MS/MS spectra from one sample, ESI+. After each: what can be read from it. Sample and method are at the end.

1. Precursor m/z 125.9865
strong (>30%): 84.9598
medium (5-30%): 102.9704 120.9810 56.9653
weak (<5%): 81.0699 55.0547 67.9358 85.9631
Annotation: Reads as calcium adduct ion (CaC3H4NO2+). RT 2.4 min.

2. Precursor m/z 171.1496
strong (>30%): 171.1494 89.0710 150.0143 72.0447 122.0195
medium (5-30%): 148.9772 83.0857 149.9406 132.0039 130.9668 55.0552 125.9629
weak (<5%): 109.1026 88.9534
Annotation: Ion formula C9H19N2O+; adduct and structure open. This scan alone may not settle the call. RT 2.5 min.

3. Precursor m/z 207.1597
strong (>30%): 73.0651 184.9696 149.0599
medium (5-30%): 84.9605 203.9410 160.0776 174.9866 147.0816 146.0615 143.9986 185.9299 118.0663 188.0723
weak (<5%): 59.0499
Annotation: Tentative composition C10H23O4+. The call may need more than this one scan. Much of the strong signal is not assigned to this ion. RT 2.5 min.

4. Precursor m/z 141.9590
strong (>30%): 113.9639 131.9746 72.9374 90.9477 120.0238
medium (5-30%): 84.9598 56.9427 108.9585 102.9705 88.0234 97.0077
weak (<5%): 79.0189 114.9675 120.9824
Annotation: Reads as inorganic or metal-containing ion. RT 2.5 min.

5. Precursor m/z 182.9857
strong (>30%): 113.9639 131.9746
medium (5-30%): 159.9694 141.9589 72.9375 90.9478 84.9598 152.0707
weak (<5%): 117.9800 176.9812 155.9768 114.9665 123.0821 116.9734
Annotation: Reads as inorganic or metal-containing ion. RT 2.5 min.

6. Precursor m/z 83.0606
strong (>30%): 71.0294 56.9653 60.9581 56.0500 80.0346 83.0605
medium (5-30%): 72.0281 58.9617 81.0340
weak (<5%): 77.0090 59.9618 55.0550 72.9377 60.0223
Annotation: Tentative composition C4H7N2+. The call may need more than this one scan. Much of the strong signal is not assigned to this ion. RT 2.6 min.

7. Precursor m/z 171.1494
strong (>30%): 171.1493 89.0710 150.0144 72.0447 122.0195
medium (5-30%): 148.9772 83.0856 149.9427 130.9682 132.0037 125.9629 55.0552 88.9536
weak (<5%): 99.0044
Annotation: Ion formula C9H19N2O+; adduct and structure open. This scan alone may not settle the call. RT 2.6 min.

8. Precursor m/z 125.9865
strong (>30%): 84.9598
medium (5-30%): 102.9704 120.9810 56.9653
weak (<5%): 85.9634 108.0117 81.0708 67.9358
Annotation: Reads as calcium adduct ion (CaC3H4NO2+). RT 2.6 min.

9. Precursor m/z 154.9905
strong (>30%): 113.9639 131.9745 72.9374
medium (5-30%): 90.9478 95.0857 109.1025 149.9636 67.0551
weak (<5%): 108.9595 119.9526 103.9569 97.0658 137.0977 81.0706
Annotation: Reads as inorganic or metal-containing ion. RT 2.6 min.

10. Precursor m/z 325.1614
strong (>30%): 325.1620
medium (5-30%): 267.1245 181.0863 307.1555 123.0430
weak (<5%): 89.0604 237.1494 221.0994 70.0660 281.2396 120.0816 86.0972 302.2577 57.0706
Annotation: Small ions: 120.0816 C8H10N+, 89.0604 C4H9O2+, 86.0972 C5H12N+, 70.0660 C4H8N+, 57.0706 C4H9+. Often a marker: 89.0604 (polyethylene glycol unit), 70.0660 (proline immonium); isomers are possible. No formula scored well. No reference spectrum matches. RT 2.7 min.

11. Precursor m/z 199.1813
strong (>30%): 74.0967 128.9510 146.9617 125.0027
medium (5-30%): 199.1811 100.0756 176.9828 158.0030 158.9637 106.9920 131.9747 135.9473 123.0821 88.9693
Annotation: Ion C11H23N2O+, likely [M+H]+ of C11H22N2O; structure open. Much of the strong signal is not assigned to this ion. RT 2.7 min.

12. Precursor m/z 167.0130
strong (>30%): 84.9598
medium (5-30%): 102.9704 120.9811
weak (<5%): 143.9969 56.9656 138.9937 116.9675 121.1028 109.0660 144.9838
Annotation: Reads as inorganic or metal-containing ion. RT 2.7 min.

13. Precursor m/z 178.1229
strong (>30%): 178.1229 [precursor] 119.0494 [C8H7O+ loss of C3H9N]
medium (5-30%): 58.0656 [C3H8N+] 91.0542 [C7H7+ loss of C4H9NO] 172.9526 174.9852 120.0541 155.9749 88.0218
weak (<5%): 154.9438 59.0737 117.0709 121.1025 118.0744
Annotation: Ion formula C11H16NO+; adduct and structure open. This scan alone may not settle the call. RT 2.7 min.
Ranked candidates for C11H16NO [M]+: (2-formylphenyl)methyl-trimethylazanium, C[N+](C)(C)Cc1ccccc1C=O 0.25 | (3-formylphenyl)methyl-trimethylazanium, C[N+](C)(C)Cc1cccc(C=O)c1 0.20 | trimethyl(phenacyl)azanium, C[N+](C)(C)CC(=O)c1ccccc1 0.09 | other 0.46

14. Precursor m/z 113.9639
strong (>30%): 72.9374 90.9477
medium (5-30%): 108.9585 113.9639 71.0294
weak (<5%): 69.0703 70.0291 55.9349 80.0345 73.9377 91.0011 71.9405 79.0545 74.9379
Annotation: Reads as iron adduct ion (FeC2H4NO+). RT 2.7 min.

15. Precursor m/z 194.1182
strong (>30%): 194.1179 [precursor] 135.0443 [C8H7O2+ loss of C3H9N]
medium (5-30%): 58.0657 [C3H8N+] 136.0479 172.9527 113.9651
weak (<5%): 131.9762 149.9637 190.9652 137.0983 109.9597 170.9740 107.0503 159.1181
Annotation: Ion C11H16NO2+, likely [M+H]+ of C11H15NO2; structure open. This scan alone may not settle the call. RT 2.8 min.
Ranked candidates for C11H15NO2 [M+H]+: CNC(C)Cc1cccc(C(=O)O)c1 (in silico) 0.05 | 1,3-Benzodioxolylbutanamine, CCC(N)Cc1ccc2c(c1)OCO2 0.04 | Butyl 4-aminobenzoate, CCCCOC(=O)c1ccc(N)cc1 0.03 | other 0.88

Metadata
Species: Mus musculus
MS platform: Q-Exactive
Preparation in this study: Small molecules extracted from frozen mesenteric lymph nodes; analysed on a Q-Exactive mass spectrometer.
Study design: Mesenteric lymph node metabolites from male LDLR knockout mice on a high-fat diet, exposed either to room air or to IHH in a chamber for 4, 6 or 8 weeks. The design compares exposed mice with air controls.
Material: mesenteric lymph node
Time: 6 weeks
Genotype: LDLR knockout
Latitude and longitude as deposited: 32.84 N, 117.26 W
Treatment: room air control
Medium: high-fat diet
Project: Mouse Mesenteric Lymph Node Metabolites
